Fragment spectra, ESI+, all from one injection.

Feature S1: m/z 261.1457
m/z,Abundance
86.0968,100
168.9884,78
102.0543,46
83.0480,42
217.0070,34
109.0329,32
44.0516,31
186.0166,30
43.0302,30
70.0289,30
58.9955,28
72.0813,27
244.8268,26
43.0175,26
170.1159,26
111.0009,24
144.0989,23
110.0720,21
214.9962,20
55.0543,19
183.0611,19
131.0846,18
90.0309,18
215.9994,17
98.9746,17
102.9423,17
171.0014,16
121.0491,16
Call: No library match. No confident formula. By mass alone: 102.0543 C4H8NO2+, 86.0968 C5H12N+, 72.0813 C4H10N+, 70.0289 C3H4NO+, 55.0543 C4H7+, 43.0175 C2H3O+. Often a marker: 86.0968 (leucine or isoleucine immonium); isomers are possible.

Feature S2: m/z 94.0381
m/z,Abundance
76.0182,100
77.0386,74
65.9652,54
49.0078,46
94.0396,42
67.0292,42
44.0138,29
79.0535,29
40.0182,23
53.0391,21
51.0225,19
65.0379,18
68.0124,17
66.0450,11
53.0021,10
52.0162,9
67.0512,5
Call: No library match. No confident formula. By mass alone: 51.0225 C4H3+, 40.0182 C2H2N+.

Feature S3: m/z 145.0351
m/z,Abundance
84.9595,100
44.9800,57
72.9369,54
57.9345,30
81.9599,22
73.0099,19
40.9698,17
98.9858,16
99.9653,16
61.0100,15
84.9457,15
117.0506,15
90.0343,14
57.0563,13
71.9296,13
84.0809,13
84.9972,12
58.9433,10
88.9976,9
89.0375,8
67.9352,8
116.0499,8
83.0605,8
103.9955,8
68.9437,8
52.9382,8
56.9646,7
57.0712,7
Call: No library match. No confident formula.

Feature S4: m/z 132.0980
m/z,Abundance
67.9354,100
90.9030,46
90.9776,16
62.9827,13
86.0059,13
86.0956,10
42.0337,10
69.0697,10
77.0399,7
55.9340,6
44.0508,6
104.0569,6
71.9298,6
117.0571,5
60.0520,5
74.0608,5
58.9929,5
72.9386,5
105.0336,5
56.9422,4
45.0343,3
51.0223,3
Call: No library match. No confident formula.

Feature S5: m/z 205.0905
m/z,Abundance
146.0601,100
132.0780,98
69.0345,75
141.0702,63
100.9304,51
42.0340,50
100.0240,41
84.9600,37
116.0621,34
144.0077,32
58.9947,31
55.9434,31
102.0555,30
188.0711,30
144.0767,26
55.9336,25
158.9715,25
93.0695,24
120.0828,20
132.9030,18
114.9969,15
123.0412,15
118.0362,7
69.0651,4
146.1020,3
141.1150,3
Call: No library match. No confident formula. By mass alone: 69.0345 C4H5O+.

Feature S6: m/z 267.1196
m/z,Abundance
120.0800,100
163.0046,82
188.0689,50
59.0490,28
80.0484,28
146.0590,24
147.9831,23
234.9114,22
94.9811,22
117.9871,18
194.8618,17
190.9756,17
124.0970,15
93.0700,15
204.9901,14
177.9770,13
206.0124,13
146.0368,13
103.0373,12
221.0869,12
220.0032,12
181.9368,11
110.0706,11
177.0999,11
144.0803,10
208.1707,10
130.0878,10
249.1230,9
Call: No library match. No confident formula. By mass alone: 144.0803 C10H10N+, 110.0706 C5H8N3+, 93.0700 C7H9+, 59.0490 C3H7O+.

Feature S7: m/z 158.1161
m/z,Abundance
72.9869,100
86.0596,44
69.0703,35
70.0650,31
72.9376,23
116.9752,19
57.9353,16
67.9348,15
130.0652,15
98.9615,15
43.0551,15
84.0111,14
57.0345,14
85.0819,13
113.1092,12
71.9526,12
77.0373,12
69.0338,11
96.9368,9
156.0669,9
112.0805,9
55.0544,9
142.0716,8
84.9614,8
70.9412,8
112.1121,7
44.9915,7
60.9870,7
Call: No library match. No confident formula. By mass alone: 112.1121 C7H14N+, 86.0596 C4H8NO+, 70.0650 C4H8N+, 69.0703 C5H9+, 55.0544 C4H7+. Often a marker: 70.0650 (proline immonium); isomers are possible.

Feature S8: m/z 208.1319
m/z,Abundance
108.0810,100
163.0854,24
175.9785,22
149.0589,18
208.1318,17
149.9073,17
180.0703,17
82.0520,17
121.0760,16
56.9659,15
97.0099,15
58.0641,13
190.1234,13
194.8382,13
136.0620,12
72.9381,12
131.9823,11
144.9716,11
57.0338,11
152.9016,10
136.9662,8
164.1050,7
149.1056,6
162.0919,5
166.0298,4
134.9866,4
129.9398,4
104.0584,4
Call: Best ion formula, uncertain: C12H18NO2+. The call may need more than this one scan. Some main peaks are unassigned, so the spectrum may be mixed.

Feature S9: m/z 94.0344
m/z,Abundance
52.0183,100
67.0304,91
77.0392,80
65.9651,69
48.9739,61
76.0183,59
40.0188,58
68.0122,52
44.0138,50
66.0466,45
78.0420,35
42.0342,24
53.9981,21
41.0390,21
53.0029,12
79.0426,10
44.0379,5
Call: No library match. No confident formula.

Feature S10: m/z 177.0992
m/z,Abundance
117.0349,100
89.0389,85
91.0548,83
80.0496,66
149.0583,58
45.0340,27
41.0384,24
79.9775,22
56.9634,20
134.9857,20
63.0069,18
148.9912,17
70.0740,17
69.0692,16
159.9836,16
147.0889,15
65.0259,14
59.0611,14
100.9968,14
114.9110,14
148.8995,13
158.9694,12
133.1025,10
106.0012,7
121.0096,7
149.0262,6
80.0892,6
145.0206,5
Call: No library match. No confident formula. Mass differences fit CH2O to 147.0889. By mass alone: 80.0496 C5H6N+, 69.0692 C5H9+, 59.0611 C2H7N2+, 45.0340 C2H5O+, 41.0384 C3H5+.

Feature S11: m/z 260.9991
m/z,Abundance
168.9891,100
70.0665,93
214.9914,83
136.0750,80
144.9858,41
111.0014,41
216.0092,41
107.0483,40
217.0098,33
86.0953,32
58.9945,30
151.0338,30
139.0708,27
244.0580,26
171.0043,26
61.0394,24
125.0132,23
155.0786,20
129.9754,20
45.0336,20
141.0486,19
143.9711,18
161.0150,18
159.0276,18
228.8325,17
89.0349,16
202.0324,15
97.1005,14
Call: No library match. No confident formula. Mass differences fit CO2 to 217.0098. By mass alone: 45.0336 C2H5O+.

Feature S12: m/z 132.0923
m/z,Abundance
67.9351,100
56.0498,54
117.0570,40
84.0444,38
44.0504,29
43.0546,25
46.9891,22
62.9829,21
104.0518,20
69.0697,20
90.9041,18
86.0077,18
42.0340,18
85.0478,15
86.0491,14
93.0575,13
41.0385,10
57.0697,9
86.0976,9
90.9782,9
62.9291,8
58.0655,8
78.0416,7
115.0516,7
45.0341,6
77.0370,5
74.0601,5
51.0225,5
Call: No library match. No confident formula. Mass differences fit C2H6O to 86.0491. By mass alone: 69.0697 C5H9+, 57.0697 C4H9+.

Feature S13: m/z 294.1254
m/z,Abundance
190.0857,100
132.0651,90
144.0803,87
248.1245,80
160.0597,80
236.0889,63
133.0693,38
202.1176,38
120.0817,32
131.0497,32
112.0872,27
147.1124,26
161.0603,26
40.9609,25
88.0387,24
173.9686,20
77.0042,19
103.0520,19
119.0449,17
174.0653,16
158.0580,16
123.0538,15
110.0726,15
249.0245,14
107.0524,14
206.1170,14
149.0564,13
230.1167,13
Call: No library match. No confident formula. By mass alone: 144.0803 C10H10N+, 120.0817 C8H10N+, 88.0387 C3H6NO2+. Often a marker: 120.0817 (phenylalanine immonium); isomers are possible.

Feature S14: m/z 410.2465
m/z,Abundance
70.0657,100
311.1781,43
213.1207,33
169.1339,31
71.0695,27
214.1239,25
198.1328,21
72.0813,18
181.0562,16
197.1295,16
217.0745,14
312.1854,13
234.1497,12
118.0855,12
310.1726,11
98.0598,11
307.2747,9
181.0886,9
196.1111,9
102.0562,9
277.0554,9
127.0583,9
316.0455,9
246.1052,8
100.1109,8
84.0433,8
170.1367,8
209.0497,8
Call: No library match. No confident formula. By mass alone: 118.0855 C5H12NO2+, 100.1109 C6H14N+, 72.0813 C4H10N+, 70.0657 C4H8N+. Often a marker: 70.0657 (proline immonium); isomers are possible.

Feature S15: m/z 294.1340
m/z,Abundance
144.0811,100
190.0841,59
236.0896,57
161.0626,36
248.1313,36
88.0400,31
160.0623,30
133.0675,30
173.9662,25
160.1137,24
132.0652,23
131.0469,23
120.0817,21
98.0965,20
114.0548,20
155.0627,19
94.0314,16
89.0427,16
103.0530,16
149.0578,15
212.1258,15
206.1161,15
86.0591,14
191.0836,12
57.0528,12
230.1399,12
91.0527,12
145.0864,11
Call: Ion C15H20NO5+, likely [M+H]+ of C15H19NO5; structure open.

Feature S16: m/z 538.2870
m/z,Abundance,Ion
538.2825,100,precursor
129.1016,57,C6H13N2O+
84.0808,36,C5H10N+
226.1203,34,
357.2097,28,
275.0445,25,
309.0840,22,
86.0950,20,
439.1605,18,
301.0211,18,
503.2613,16,
401.0290,16,
229.1128,16,C5H17N4O6+
129.0667,16,C5H9N2O2+
131.0523,16,
275.1021,15,C14H15N2O4+
101.1050,14,
459.7206,13,
326.1277,13,
155.0799,13,C5H9N5O+•
199.1080,12,C9H15N2O3+
282.0513,12,C14H8N3O4+
360.0889,12,
339.1993,11,
352.1540,11,
287.1004,10,
182.0789,10,
421.1789,10,
Call: Best ion formula, uncertain: C25H40N5O8+. Confidence 0.57.

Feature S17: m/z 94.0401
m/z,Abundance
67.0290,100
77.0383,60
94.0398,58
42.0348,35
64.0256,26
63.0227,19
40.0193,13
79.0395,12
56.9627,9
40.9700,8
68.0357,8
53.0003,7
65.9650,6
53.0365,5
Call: Best ion formula, uncertain: C4H4N3+.

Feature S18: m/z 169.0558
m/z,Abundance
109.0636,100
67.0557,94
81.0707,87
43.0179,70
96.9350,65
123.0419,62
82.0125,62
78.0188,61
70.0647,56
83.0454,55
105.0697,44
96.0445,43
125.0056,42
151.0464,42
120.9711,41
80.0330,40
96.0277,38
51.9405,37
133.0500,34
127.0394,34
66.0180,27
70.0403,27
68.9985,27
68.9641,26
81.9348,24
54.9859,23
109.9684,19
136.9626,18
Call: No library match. No confident formula. By mass alone: 105.0697 C8H9+.

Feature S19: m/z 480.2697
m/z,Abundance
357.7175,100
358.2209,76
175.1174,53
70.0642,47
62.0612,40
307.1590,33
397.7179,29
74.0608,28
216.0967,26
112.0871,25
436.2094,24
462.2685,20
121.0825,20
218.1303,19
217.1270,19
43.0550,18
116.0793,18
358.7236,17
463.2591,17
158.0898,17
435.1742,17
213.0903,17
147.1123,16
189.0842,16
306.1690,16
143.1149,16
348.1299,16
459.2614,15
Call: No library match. No confident formula. By mass alone: 147.1123 C6H15N2O2+, 74.0608 C3H8NO+, 70.0642 C4H8N+, 43.0550 C3H7+. Often a marker: 70.0642 (proline immonium); isomers are possible.

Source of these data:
Organism or sample type: Homo sapiens
Instrument: 6545 Q-TOF LC/MS
Data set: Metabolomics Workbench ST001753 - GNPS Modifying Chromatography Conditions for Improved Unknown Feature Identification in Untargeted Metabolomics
